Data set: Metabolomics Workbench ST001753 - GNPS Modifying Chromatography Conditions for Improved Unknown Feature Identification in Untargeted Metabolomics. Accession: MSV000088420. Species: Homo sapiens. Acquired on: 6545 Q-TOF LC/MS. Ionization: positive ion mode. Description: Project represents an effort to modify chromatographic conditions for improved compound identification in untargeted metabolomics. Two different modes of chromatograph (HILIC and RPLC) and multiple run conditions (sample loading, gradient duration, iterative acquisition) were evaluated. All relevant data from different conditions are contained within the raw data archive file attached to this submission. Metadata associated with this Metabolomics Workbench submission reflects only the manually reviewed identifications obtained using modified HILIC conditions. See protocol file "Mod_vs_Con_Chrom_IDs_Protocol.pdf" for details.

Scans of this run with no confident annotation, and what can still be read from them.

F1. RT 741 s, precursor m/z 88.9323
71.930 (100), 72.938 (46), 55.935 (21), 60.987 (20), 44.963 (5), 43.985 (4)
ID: Likely inorganic or metal-containing ion. (p = 0.80)

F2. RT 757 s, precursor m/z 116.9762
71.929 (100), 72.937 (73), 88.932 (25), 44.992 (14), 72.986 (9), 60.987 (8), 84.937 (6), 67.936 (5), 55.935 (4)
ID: Likely inorganic or metal-containing ion. (p = 0.80)

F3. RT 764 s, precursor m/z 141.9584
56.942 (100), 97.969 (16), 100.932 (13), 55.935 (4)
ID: Likely inorganic or metal-containing ion. (p = 0.80)

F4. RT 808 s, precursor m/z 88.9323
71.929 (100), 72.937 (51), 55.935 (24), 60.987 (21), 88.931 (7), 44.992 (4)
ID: Likely inorganic or metal-containing ion. (p = 0.80)

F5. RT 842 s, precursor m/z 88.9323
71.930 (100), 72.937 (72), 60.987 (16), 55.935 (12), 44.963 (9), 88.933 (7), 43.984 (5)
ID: Likely inorganic or metal-containing ion. (p = 0.80)

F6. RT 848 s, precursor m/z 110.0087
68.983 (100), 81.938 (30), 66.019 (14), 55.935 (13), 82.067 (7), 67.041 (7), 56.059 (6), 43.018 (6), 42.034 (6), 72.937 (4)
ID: Likely inorganic or metal-containing ion. (p = 0.80)

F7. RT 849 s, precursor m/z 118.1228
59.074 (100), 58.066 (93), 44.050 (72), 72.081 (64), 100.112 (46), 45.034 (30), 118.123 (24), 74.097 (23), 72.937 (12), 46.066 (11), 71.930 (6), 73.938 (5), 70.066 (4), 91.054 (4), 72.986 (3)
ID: [M+H]+ of C6H15NO, probably N,N-Diethylethanolamine, CCN(CC)CCO. Likely class: Organonitrogen compounds. (p = 0.80).
Ranked candidates for C6H15NO [M+H]+: N,N-Diethylethanolamine, CCN(CC)CCO, p=0.80; other, p=0.20
Fragment ions: 44.050 C2H6N+ loss of C4H10O; 45.034 C2H5O+ loss of C4H11N; 46.066 C2H8N+ loss of C4H8O; 58.066 C3H8N+ loss of C3H8O; 70.066 C4H8N+ loss of C2H8O; 72.081 C4H10N+ loss of C2H6O; 74.097 C4H12N+ loss of C2H4O; 100.112 C6H14N+ loss of H2O; 118.123 precursor

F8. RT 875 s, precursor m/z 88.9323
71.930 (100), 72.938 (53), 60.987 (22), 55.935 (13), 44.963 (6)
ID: Likely inorganic or metal-containing ion. (p = 0.80)

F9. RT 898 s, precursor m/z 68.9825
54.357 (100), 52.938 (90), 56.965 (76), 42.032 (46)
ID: Likely inorganic or metal-containing ion. (p = 0.80)

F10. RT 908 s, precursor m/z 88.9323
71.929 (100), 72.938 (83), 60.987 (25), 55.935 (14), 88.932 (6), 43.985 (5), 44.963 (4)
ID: Likely inorganic or metal-containing ion. (p = 0.80)

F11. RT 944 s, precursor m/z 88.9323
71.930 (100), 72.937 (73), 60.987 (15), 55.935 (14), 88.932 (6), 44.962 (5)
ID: Likely inorganic or metal-containing ion. (p = 0.80)

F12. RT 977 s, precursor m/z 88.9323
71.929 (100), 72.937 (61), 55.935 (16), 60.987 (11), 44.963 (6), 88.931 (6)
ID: Likely inorganic or metal-containing ion. (p = 0.80)

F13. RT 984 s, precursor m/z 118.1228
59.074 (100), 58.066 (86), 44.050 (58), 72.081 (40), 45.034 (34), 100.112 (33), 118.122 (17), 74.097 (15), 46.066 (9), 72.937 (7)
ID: [M+H]+ of C6H15NO, probably N,N-Diethylethanolamine, CCN(CC)CCO. Likely class: Organonitrogen compounds. (p = 0.80).
Ranked candidates for C6H15NO [M+H]+: N,N-Diethylethanolamine, CCN(CC)CCO, p=0.80; other, p=0.20
Fragment ions: 44.050 C2H6N+ loss of C4H10O; 45.034 C2H5O+ loss of C4H11N; 46.066 C2H8N+ loss of C4H8O; 58.066 C3H8N+ loss of C3H8O; 72.081 C4H10N+ loss of C2H6O; 74.097 C4H12N+ loss of C2H4O; 100.112 C6H14N+ loss of H2O; 118.122 precursor

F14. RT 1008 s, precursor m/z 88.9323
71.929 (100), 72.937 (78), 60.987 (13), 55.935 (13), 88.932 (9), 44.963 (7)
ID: Likely inorganic or metal-containing ion. (p = 0.80)

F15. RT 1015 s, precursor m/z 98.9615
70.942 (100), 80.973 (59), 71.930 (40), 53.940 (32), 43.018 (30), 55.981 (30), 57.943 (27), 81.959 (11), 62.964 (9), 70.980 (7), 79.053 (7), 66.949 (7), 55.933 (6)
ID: Likely inorganic or metal-containing ion. (p = 0.80)

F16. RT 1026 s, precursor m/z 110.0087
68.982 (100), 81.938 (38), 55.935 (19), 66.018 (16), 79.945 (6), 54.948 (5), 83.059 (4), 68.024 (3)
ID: Likely inorganic or metal-containing ion. (p = 0.80)
